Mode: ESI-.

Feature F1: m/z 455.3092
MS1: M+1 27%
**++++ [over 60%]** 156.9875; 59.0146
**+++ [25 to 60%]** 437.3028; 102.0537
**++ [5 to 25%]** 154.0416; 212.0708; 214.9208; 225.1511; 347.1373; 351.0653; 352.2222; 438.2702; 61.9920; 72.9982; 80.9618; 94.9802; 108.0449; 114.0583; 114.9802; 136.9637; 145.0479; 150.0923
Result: Losses from the precursor: H2O to 437.3028. Fragments with one fitting formula: 114.0583 C5H8NO2-, 59.0146 C2H3O2-. RT 4.9 min.

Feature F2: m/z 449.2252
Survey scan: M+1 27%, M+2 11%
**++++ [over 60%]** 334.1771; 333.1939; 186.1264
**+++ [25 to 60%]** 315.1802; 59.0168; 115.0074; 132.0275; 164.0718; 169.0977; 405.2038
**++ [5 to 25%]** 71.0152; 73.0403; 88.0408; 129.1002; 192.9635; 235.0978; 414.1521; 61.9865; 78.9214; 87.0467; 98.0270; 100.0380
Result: Fragments with one fitting formula: 98.0270 C4H4NO2-, 88.0408 C3H6NO2-, 87.0467 C4H7O2-, 73.0403 C2H5N2O-, 71.0152 C3H3O2-. RT 4.9 min.

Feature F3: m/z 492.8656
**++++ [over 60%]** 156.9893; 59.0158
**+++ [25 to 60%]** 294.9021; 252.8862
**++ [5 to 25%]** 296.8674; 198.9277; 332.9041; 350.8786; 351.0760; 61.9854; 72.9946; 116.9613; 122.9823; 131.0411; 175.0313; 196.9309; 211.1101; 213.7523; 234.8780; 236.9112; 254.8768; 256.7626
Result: Fragments with one fitting formula: 72.9946 C2HO3-, 59.0158 C2H3O2-. RT 4.9 min.

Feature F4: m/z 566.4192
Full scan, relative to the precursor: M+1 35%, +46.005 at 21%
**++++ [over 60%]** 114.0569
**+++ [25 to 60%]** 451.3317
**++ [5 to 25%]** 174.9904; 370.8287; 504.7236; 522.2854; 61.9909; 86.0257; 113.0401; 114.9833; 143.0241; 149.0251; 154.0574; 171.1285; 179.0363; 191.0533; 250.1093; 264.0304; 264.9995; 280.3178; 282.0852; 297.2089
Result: Fragments with one fitting formula: 86.0257 C3H4NO2-. Formula candidates: C36H56NO4- (28% of fragment height). RT 4.9 min.

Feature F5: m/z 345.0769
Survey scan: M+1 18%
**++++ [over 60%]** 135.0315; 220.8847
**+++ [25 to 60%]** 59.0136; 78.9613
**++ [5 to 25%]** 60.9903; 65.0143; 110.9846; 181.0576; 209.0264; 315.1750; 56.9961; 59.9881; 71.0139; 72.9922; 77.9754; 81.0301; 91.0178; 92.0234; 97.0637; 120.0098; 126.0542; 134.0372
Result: Fragments with one fitting formula: 72.9922 C2HO3-, 71.0139 C3H3O2-, 59.0136 C2H3O2-. RT 5.0 min.

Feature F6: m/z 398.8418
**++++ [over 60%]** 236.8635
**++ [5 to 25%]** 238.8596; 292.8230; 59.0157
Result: Likely inorganic or metal-containing ion. RT 5.0 min.

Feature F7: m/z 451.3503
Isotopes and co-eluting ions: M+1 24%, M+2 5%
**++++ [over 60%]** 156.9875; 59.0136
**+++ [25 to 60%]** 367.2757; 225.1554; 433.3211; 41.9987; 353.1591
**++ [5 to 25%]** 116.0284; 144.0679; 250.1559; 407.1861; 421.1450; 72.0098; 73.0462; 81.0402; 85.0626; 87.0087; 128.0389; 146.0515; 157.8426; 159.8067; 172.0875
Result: Fragments with one fitting formula: 144.0679 C6H10NO3-, 87.0087 C3H3O3-, 72.0098 C2H2NO2-, 59.0136 C2H3O2-. RT 5.0 min.

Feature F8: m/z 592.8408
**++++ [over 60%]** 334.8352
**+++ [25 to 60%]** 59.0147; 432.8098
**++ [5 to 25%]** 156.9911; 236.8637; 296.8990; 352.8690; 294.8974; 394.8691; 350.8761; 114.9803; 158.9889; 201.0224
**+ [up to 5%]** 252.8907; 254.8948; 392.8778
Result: Likely inorganic or metal-containing ion. RT 5.0 min.

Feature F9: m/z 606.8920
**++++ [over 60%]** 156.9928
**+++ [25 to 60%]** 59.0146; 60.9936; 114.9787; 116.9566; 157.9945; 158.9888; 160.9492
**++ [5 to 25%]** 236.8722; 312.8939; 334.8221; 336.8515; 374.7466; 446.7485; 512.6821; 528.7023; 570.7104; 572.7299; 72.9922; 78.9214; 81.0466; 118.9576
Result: Fragments with one fitting formula: 81.0466 C4H5N2-, 72.9922 C2HO3-, 59.0146 C2H3O2-. RT 5.0 min.

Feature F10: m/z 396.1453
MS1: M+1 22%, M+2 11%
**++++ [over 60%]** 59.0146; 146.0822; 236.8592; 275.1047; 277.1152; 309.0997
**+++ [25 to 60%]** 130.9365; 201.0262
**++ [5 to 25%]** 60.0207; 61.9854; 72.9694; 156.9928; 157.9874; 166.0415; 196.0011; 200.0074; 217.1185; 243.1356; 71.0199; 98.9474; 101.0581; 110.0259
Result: Fragments with one fitting formula: 146.0822 C6H12NO3-, 110.0259 C5H4NO2-, 59.0146 C2H3O2-. RT 5.0 min.

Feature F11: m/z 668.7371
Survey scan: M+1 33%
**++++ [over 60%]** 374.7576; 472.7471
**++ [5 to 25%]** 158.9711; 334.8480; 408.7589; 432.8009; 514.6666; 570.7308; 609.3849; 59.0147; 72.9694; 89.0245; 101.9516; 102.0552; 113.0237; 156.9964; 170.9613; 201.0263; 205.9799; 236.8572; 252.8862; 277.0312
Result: Fragments with one fitting formula: 89.0245 C3H5O3-, 59.0147 C2H3O2-. Often a marker: 89.0245 (lactate); isomers are possible. RT 5.1 min.

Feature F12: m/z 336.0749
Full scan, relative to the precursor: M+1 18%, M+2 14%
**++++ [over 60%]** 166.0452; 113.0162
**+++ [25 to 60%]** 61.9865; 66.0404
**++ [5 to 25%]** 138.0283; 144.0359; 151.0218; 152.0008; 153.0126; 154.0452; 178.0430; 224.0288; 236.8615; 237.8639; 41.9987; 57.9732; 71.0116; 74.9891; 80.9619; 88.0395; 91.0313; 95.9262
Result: Fragments with one fitting formula: 88.0395 C3H6NO2-. RT 5.1 min.

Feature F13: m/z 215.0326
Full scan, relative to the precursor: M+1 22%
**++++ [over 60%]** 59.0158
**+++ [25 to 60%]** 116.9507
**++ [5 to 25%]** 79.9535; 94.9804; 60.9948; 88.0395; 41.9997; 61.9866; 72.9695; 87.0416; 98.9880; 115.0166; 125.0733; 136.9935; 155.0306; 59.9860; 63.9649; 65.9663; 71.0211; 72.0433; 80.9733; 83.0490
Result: Fragments with one fitting formula: 88.0395 C3H6NO2-, 59.0158 C2H3O2-. RT 5.1 min.

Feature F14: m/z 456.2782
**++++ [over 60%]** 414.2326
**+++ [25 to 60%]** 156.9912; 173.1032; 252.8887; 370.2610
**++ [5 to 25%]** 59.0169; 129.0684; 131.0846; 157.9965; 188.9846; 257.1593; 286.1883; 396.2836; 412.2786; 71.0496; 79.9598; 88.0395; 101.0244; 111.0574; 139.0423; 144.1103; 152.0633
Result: Fragments with one fitting formula: 111.0574 C5H7N2O-, 88.0395 C3H6NO2-. RT 5.1 min.

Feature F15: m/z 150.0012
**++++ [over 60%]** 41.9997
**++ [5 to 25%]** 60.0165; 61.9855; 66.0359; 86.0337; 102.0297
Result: Formula candidates: C7H4NOS- (48% of fragment height). The first would be C7H5NOS as [M-H]-. RT 5.1 min.

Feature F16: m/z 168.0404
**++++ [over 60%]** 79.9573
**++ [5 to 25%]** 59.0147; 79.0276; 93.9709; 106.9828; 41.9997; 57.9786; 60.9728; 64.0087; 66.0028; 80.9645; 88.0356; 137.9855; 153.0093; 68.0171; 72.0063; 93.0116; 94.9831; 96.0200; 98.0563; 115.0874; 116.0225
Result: Fragments with one fitting formula: 96.0200 C3H2N3O-, 59.0147 C2H3O2-. RT 5.1 min.

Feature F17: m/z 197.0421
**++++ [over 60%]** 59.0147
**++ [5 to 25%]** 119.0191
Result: Fragments with one fitting formula: 59.0147 C2H3O2-. The spectrum may be mixed. RT 5.1 min.

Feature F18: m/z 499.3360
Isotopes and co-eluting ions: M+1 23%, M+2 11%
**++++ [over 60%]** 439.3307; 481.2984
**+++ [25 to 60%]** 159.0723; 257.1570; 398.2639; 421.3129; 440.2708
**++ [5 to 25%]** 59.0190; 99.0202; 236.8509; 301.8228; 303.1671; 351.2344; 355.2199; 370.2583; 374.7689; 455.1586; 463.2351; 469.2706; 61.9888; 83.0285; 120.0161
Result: Losses from the precursor: C3H9N to 440.2708. RT 5.1 min.

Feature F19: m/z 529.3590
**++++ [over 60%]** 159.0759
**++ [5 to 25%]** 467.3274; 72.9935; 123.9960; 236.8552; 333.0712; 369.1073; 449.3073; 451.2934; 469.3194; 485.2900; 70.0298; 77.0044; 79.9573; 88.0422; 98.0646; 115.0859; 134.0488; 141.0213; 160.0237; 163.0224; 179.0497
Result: Fragments with one fitting formula: 88.0422 C3H6NO2-, 72.9935 C2HO3-, 70.0298 C3H4NO-. RT 5.1 min.

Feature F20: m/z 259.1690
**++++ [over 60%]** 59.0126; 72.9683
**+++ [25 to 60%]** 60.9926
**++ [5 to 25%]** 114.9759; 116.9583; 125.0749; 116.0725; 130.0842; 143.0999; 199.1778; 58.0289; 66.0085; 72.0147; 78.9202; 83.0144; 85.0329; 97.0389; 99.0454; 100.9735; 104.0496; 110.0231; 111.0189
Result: Best ion formula, uncertain: C17H23O2-. Much of the strong signal is not assigned to this ion. RT 5.1 min.

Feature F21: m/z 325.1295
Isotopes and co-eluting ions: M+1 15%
**++++ [over 60%]** 59.0137 [C2H3O2-]
**+++ [25 to 60%]** 87.0088 [C3H3O3-]
**++ [5 to 25%]** 81.0290; 143.0343; 71.0152 [C3H3O2-]; 89.0233; 99.0524; 103.0372; 127.0424 [C6H7O3-]; 179.0591 [C6H11O6-]; 57.9861; 101.0272; 119.0329; 152.9849; 161.0476 [C6H9O5-]; 84.0226; 85.0083; 96.9697; 113.0328; 114.0135; 115.0392; 116.9492
Result: Best ion formula, uncertain: C16H21O7-. RT 5.1 min.

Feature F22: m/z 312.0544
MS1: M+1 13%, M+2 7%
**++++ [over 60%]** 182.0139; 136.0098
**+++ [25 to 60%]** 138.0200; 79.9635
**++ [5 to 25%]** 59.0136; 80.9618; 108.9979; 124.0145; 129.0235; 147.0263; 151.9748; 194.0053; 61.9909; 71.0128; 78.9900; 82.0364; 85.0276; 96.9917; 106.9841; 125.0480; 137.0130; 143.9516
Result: Fragments with one fitting formula: 71.0128 C3H3O2-, 59.0136 C2H3O2-. RT 5.1 min.

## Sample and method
Sample origin: Haliotis discus hannai
Mass spectrometer: ABI Sciex 5600 TripleTOF
Method: negative ion mode, HILIC
Material: hepatopancreas
Acclimation: 30 °C for 62 days
Treatment: 31 °C acute heat for 3 hours
Run details: chromatography: HILIC; Acquity UPLC BEH Amide (100 x 2.1mm, 1.7µm); heat exposure: group H exposure to 31°C for 3hours
Study: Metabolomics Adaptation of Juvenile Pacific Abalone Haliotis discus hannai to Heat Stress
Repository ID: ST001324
